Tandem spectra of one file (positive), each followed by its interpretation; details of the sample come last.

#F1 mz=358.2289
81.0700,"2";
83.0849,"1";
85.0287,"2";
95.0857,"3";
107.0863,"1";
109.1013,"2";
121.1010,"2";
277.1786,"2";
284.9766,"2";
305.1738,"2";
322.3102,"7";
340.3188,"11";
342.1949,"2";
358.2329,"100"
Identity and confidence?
Fragments with one fitting formula: 109.1013 C8H13+, 95.0857 C7H11+, 81.0700 C6H9+. RT = 9.0 min

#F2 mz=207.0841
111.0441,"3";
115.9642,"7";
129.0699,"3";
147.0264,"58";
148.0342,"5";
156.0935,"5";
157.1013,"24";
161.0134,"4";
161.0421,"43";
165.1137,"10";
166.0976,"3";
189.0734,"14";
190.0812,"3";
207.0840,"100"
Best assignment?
Precursor loses H2O to 189.0734, C2H6O to 161.0421. Best ion formula, uncertain: C12H15OS+. (p = 0.76). RT = 9.0 min

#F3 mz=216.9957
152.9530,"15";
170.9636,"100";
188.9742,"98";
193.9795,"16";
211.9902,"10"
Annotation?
Likely inorganic or metal-containing ion. (p = 0.80). RT = 9.0 min

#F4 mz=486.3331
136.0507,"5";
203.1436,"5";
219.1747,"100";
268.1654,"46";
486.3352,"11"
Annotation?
Ranked ion formulas (unconfirmed): C28H44N3O4+ (score 0.28, explains 96%). RT = 9.0 min

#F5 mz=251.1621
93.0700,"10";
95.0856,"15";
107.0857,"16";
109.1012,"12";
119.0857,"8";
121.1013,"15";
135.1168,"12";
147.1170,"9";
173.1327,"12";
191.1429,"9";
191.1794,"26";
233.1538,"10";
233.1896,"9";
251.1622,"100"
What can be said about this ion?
Fragments with one fitting formula: 135.1168 C10H15+, 109.1012 C8H13+, 95.0856 C7H11+. RT = 9.0 min

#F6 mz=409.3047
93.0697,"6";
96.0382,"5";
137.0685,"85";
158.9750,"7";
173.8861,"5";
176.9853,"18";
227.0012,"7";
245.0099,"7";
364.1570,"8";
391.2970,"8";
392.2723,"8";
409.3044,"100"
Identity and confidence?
[M+Na]+ of C21H42N2O4; a weak lead is 3-hydroxyhexadecanoyl ornithine, CCCCCCCCCCCCCC(O)CC(=O)NC(CCCN)C(=O)O or something close to it. Likely class: Carboxylic acids and derivatives. Another ion of the same compound would help confirm this. (p = 0.61). RT = 9.1 min

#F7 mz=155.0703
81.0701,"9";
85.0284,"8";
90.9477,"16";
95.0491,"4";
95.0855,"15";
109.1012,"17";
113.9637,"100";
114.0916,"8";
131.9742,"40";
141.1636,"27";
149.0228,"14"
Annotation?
Composition C8H11O3+; not identified further. This scan alone may not settle the call. Some main peaks are unassigned, so the spectrum may be mixed. RT = 9.1 min

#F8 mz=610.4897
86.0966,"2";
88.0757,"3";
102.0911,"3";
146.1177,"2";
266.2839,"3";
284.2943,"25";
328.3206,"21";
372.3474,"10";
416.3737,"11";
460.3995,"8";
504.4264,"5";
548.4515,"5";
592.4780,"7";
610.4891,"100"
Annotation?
Precursor loses H2O to 592.4780. Fragment formulas: 592.4780 C32H66NO8+, 460.3995 C26H54NO5+, 416.3737 C24H50NO4+, 372.3474 C22H46NO3+, 328.3206 C20H42NO2+, 284.2943 C18H38NO+. Best ion formula, uncertain: C32H68NO9+. (p = 0.55). RT = 9.1 min.
Structure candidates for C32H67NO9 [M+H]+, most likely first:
CCCCCCCCCCCCCCN(CCOCCOCCOCCO)CCOCCOCCOCCOCCO (in silico) (0.14)
not listed (0.86)

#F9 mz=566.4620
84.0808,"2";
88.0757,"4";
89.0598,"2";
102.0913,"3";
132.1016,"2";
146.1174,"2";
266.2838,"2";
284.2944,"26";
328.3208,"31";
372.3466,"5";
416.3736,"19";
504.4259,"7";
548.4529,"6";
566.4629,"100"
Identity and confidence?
Precursor loses H2O to 548.4529. Best ion formula, uncertain: C30H64NO8+. (p = 0.61). RT = 9.1 min.
Structure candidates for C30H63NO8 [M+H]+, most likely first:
CCCCCCCCCCCCCCN(CCOCCOCCOCCO)CCOCCOCCOCCO (in silico) (0.22)
not listed (0.78)

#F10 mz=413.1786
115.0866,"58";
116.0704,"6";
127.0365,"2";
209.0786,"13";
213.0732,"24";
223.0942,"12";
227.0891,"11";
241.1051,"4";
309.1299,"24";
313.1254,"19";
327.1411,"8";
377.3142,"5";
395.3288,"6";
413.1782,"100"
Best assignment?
Likely formula C18H30O9 ([M+Na]+, ion C18H30NaO9+). Another ion of the same compound would help confirm this. (p = 0.74). RT = 9.2 min

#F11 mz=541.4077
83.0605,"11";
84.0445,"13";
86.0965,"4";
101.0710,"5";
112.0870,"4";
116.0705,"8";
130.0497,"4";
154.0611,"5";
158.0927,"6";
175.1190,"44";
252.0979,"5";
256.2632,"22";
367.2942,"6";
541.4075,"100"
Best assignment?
Best ion formula, uncertain: C27H53N6O5+. (p = 0.58). RT = 9.3 min

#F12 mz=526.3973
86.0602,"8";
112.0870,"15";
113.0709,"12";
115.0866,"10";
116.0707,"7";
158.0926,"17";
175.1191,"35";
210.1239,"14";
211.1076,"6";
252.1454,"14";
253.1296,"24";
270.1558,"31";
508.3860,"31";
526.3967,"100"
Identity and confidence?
Precursor loses H2O to 508.3860. Best ion formula, uncertain: C27H52N5O5+. (p = 0.54). RT = 9.3 min

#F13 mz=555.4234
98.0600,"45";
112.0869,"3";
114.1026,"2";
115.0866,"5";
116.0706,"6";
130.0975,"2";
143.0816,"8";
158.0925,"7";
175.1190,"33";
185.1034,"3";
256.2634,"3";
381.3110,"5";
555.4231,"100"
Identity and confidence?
Fragments with one fitting formula: 143.0816 C6H11N2O2+, 116.0706 C5H10NO2+, 115.0866 C5H11N2O+. RT = 9.3 min

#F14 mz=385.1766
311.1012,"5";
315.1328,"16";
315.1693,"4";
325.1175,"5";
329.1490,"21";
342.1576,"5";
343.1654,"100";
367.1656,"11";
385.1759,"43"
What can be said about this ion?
Precursor loses H2O to 367.1656, C2H2O to 343.1654. Likely formula C21H24N2O5 ([M+H]+, ion C21H25N2O5+). (p = 0.90). RT = 9.3 min.
Structure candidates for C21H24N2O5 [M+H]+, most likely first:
CCCc1c(C)c(O)nc2c1C(=O)c1c(nc(O)c(C)c1C(O)CCC)C2=O (in silico) (0.19)
CCCc1c(CO)c(OC)nc2c1C(=O)c1c([nH]c(=O)c(C)c1CCC)C2=O (0.05)
not listed (0.76)

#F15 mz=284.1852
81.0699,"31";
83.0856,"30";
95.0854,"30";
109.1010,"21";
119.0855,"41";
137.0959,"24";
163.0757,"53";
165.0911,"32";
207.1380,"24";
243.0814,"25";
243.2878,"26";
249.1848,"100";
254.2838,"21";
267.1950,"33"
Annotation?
Fragments with one fitting formula: 119.0855 C9H11+, 83.0856 C6H11+, 81.0699 C6H9+. RT = 9.3 min

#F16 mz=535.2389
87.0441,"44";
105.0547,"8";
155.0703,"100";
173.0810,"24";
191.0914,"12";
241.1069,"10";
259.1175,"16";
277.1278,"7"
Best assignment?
[M+H]+ of C24H38O13, probably CC(O)CC(=O)OC(C)CC(=O)OC(C)CC(=O)OC(C)CC(=O)OC(C)CC(=O)OC(C)CC(=O)O. Likely class: Carboxylic acids and derivatives. (p = 0.72). RT = 9.4 min.
Structure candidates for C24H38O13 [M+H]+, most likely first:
CC(O)CC(=O)OC(C)CC(=O)OC(C)CC(=O)OC(C)CC(=O)OC(C)CC(=O)OC(C)CC(=O)O (0.72)
not listed (0.28)

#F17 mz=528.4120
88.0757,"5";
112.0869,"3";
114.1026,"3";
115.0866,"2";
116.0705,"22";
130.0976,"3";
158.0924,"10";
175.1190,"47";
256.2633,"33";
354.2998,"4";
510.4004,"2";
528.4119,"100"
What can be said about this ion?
Fragment formulas: 354.2998 C21H40NO3+, 256.2633 C16H34NO+, 175.1190 C6H15N4O2+, 158.0924 C6H12N3O2+, 116.0705 C5H10NO2+, 88.0757 C4H10NO+. Best ion formula, uncertain: C27H54N5O5+. (p = 0.80). RT = 9.4 min

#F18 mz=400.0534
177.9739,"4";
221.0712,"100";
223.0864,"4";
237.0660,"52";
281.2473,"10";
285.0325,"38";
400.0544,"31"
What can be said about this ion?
Ranked ion formulas (unconfirmed): C12H18NO12S+ (score 0.39, explains 89%). RT = 9.4 min

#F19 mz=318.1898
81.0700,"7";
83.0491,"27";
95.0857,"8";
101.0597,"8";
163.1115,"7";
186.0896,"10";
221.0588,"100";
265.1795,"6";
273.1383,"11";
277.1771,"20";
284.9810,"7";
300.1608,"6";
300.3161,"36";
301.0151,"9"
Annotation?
Fragments with one fitting formula: 95.0857 C7H11+, 81.0700 C6H9+. RT = 9.5 min

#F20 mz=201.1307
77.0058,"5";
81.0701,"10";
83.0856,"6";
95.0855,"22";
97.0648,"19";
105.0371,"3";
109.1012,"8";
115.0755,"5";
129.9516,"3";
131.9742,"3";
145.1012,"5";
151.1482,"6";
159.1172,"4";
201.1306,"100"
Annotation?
Best ion formula, uncertain: C11H21OS+. (p = 0.60). RT = 9.6 min

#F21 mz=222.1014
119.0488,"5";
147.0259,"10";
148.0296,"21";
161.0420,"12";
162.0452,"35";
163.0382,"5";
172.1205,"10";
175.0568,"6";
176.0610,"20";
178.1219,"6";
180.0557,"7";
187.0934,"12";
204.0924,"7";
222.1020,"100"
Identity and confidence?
Precursor loses C3H6 to 180.0557. Best ion formula, uncertain: C13H17OS+. What was isolated is the M+1 isotope of that ion. RT = 9.6 min

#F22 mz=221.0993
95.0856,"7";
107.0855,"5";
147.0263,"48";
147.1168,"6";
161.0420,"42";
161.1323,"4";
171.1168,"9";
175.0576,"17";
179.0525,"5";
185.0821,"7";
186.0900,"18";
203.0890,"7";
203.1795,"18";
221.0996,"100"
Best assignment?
Precursor loses H2O to 203.0890, C2H6O to 175.0576. Assigned ions: 175.0576 C11H11S+, 171.1168 C13H15+, 161.0420 C10H9S+, 147.0263 C9H7S+. Likely formula C13H16OS ([M+H]+, ion C13H17OS+). (p = 0.81). RT = 9.6 min

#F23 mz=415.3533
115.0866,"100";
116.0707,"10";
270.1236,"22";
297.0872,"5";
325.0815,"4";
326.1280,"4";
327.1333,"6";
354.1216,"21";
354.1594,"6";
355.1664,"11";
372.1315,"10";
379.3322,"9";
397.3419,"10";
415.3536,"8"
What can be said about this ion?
Precursor loses H2O to 397.3419. Peaks explained: 397.3419 C23H45N2O3+, 379.3322 C23H43N2O2+, 116.0707 C5H10NO2+, 115.0866 C5H11N2O+. Likely CCCCCCCCCCCCCCC(O)CC(=O)NC(CCCCN)C(=O)O or a close isomer (C23H46N2O4, [M+H]+). (p = 0.75). RT = 9.7 min.
Structure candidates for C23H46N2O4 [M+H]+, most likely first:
3-hydroxyoctadecanoyl ornithine, CCCCCCCCCCCCCCCC(O)CC(=O)NC(CCCN)C(=O)O (0.09)
CCCCCCCCCCCCCCC(O)CC(=O)NC(CCCCN)C(=O)O (0.04)
not listed (0.87)

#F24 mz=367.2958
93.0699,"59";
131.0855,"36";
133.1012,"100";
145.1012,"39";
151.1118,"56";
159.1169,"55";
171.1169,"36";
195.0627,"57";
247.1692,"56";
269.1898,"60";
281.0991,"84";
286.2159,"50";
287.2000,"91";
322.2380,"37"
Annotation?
Precursor loses C2H7N to 322.2380. Fragments with one fitting formula: 159.1169 C12H15+, 133.1012 C10H13+, 93.0699 C7H9+. RT = 9.7 min

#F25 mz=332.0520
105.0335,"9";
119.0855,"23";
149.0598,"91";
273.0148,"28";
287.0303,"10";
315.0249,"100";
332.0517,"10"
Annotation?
Precursor loses NH3 to 315.0249. Fragments with one fitting formula: 119.0855 C9H11+. Ranked ion formulas (unconfirmed): C15H14N3O2S2+ (score 0.70, explains 82%); C12H15NO8P+ (score 0.09, explains 82%); C17H11NNaO5+ (score 0.08, explains 82%). If right, neutral C15H13N3O2S2, [M+H]+. RT = 9.9 min

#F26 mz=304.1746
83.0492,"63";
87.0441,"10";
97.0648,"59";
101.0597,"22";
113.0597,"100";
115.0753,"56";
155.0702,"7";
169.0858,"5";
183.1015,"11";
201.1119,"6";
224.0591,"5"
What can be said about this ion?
Assigned ions: 113.0597 C6H9O2+, 97.0648 C6H9O+, 83.0492 C5H7O+. Best ion formula, uncertain: C14H26NO6+. (p = 0.88). RT = 9.9 min

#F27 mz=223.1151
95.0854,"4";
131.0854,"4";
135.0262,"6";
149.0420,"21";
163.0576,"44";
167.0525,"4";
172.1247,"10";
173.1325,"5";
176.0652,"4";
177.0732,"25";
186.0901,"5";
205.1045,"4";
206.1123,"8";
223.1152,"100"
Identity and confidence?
Precursor loses C2H6O to 177.0732. Likely formula C13H18OS ([M+H]+, ion C13H19OS+). (p = 0.77). RT = 9.9 min

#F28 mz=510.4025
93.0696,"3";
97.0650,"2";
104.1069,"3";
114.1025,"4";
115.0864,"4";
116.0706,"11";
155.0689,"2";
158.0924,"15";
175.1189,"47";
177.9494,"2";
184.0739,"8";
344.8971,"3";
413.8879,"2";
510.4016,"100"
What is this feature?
Fragments with one fitting formula: 116.0706 C5H10NO2+, 115.0864 C5H11N2O+, 104.1069 C5H14NO+. Ranked ion formulas (unconfirmed): C27H52N5O4+ (score 0.09, explains 86%). RT = 9.9 min

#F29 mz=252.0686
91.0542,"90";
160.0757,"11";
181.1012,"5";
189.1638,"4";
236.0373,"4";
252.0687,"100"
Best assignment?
Fragments with one fitting formula: 91.0542 C7H7+. Ranked ion formulas (unconfirmed): C12H14NO3S+ (score 0.69, explains 79%). If right, neutral C12H13NO3S, [M+H]+. RT = 10.0 min
